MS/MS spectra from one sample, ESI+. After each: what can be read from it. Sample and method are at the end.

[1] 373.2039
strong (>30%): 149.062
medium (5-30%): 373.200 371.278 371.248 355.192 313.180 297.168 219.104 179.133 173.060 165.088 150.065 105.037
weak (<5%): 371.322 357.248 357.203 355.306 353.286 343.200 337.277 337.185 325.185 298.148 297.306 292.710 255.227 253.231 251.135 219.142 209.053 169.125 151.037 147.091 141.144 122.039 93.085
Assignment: Best ion formula, uncertain: C22H29O5+. Estimated probability 0.59. Eluted at 5.7 min.
Fragment ions: 373.200: precursor; 355.192: C22H27O4+; 337.185: C22H25O3+; 325.185: C21H25O3+; 313.180: C20H25O3+; 219.142: C14H19O2+; 219.104: C13H15O3+; 173.060: C11H9O2+; 169.125: C10H17O2+; 149.062: C9H9O2+
Possible structures for C22H28O5 [M+H]+ (probability): CC(=O)OCC12COC(c3ccc(OC(C)=O)cc3)C(C(C)=CC1C)C2C (13%); other (87%)

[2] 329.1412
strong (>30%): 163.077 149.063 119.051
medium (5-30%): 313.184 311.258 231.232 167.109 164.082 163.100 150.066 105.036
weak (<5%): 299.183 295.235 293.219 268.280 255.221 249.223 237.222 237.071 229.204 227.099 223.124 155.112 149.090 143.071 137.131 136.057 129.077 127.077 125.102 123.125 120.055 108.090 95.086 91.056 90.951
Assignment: Ion C19H21O5+, likely [M+H]+ of C19H20O5; structure open. A better scan would help confirm this. Estimated probability 0.81. Eluted at 5.7 min.
Fragment ions: 167.109: C10H15O2+; 163.077: C10H11O2+; 143.071: C7H11O3+; 119.051: C8H7O+; 105.036: C7H5O+

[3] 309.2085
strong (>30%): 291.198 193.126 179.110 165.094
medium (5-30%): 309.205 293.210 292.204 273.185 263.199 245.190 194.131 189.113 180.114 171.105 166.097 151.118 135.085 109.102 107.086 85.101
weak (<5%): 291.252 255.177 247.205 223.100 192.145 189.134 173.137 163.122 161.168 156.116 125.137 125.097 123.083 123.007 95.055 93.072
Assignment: A weak lead: FA 18:4;O2, C18H28O4, [M+H]+. Estimated probability 0.57. Eluted at 5.8 min.
Fragment ions: 309.205: precursor; 291.198: C18H27O3+; 273.185: C18H25O2+; 255.177: C18H23O+; 245.190: C17H25O+; 223.100: C12H15O4+; 193.126: C12H17O2+; 189.113: C9H17O4+; 179.110: C11H15O2+; 165.094: C10H13O2+; 125.097: C8H13O+; 123.083: C8H11O+; 109.102: C8H13+; 107.086: C8H11+; 93.072: C7H9+; 85.101: C6H13+

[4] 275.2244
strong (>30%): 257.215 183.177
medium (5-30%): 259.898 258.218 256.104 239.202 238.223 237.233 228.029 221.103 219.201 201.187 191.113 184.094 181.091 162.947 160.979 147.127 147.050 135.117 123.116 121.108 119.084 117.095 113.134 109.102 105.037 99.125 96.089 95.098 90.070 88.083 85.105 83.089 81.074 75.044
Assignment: A weak lead: MG 12:0, C15H30O4, [M+H]+. Estimated probability 0.56. Eluted at 5.8 min.
Fragment ions: 257.215: C15H29O3+; 239.202: C15H27O2+; 201.187: C12H25O2+; 183.177: C12H23O+; 135.117: C10H15+; 123.116: C9H15+; 113.134: C8H17+; 109.102: C8H13+; 75.044: C3H7O2+

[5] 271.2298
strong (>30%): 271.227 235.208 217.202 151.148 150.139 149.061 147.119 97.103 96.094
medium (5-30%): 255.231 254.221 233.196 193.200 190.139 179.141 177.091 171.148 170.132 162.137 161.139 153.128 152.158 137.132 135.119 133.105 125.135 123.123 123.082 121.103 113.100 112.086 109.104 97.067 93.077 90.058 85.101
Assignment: Best ion formula, uncertain: C16H31O3+. Eluted at 5.8 min.

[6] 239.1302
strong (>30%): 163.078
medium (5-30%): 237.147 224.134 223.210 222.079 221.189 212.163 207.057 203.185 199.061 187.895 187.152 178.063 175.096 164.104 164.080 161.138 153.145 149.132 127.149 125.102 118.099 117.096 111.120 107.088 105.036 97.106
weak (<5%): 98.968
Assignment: Composition C13H19O4+; not identified further. A better scan would help confirm this. Eluted at 5.9 min.

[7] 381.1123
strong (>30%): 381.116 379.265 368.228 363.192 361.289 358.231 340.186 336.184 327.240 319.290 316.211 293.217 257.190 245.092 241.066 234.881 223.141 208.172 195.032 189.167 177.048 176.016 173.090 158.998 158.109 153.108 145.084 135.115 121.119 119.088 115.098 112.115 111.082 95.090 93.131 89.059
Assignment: Best ion formula, uncertain: C20H22KO5+. This ion alone may not settle the call. Some main peaks are unassigned, so the spectrum may be mixed. Eluted at 6.0 min.

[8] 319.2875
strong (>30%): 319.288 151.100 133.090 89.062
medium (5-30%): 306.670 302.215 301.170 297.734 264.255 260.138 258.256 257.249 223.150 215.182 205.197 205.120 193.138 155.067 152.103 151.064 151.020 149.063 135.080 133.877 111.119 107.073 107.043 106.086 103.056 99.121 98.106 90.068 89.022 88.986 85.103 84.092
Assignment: Best ion formula, uncertain: C18H39O4+. Some main peaks are unassigned, so the spectrum may be mixed. Eluted at 6.0 min.

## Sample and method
Organism or sample type: Homo sapiens
MS platform: maXis
Preparation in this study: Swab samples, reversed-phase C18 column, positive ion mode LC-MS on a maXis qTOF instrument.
Material: skin swab, hand
Method: C18 column, positive mode, maXis
Title: Surferbiome Morocco
Accession: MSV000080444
